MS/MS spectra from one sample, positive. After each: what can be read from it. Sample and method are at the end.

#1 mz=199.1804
tall, >30% | 74.0967 [C4H12N+ (C7H11NO lost)]	100.0756 [C5H10NO+ (C6H13N lost)]	176.9811	199.1808 [C11H23N2O+ precursor]
medium, 5-30% | 84.9595	128.9511	146.9620	194.9914
short, <5% | 94.9017	117.1025 [C5H13N2O+ (C6H10 lost)]	118.0858	161.8028
What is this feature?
Tentative composition C11H23N2O+. The call may need more than this one scan. Elutes at 0.8 min.
Candidates for C11H22N2O [M+H]+, with the chance of each: 3-cyclohexyl-1,1-diethylurea, CCN(CC)C(=O)NC1CCCCC1: 0.15 | other: 0.85

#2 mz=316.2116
tall, >30% | 216.1227 [C10H18NO4+ (C6H12O lost)]	316.2117 [C16H30NO5+ precursor]
medium, 5-30% | 70.0924	102.0913 [C5H12NO+]	159.0652 [C7H11O4+ (C9H19NO lost)]
Identity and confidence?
Ion C16H30NO5+, likely [M+H]+ of C16H29NO5; structure open. Elutes at 1.2 min.
Candidates for C16H29NO5 [M+H]+, with the chance of each: C=C(CC(=O)OC)OOCCN1C(C)(C)CC(O)CC1(C)C: 0.30 | COC(=O)CCC(=O)OCCN1C(C)(C)CC(O)CC1(C)C: 0.19 | other: 0.51

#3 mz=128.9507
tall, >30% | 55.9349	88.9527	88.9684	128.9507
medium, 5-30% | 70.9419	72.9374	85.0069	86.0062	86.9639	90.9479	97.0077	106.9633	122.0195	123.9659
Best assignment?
Reads as inorganic or metal-containing ion. Elutes at 3.2 min.

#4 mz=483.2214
tall, >30% | 483.2208 [C23H32N4NaO6+ precursor]
medium, 5-30% | 299.1365 [C15H20N2NaO3+ (C8H12N2O3 lost)]	370.1729 [C18H25N3NaO4+ (C5H7NO2 lost)]
short, <5% | 55.9246	155.8964	228.0630 [C11H11NNaO3+]
Best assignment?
Tentative composition C23H32N4NaO6+. Elutes at 3.3 min.

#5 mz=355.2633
tall, >30% | 355.2632 [C24H35O2+ precursor]
medium, 5-30% | 80.9482	81.0700 [C6H9+]	93.0697 [C7H9+]	105.0697 [C8H9+]	119.0860 [C9H11+]	121.1010 [C9H13+]	130.8700	145.1014 [C11H13+]	159.1169 [C12H15+ (C12H20O2 lost)]	161.1318 [C12H17+ (C12H18O2 lost)]	209.0911
short, <5% | 57.0468	62.0476
What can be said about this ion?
Tentative composition C24H35O2+. Elutes at 4.9 min.

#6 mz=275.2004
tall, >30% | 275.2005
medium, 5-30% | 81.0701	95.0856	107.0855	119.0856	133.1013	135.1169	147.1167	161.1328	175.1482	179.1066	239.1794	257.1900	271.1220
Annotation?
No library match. No confident formula. Neutral losses: H2O to 257.1900, 2 H2O to 239.1794. Elutes at 5.0 min.

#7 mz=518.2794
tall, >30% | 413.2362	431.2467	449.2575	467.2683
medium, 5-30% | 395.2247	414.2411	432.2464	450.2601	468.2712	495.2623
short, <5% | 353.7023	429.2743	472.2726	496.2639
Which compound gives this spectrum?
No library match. Ranked ion formulas (unconfirmed): C25H44NO8S+ 0.17. Elutes at 5.0 min.

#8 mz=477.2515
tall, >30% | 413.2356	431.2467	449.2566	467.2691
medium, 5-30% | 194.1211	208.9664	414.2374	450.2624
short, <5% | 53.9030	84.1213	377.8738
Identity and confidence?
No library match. No confident formula. Neutral losses: CO to 449.2566, CH2O2 to 431.2467, CH2O2 + H2O to 413.2356. Elutes at 5.1 min.

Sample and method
Acquired on: Q Exactive
Study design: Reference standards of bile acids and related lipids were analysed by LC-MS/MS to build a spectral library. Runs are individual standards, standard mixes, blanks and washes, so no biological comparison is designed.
Run type: standard
Material: murideoxycholic acid
Method: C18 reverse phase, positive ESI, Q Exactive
Project: ONR Primary Bile acids
MassIVE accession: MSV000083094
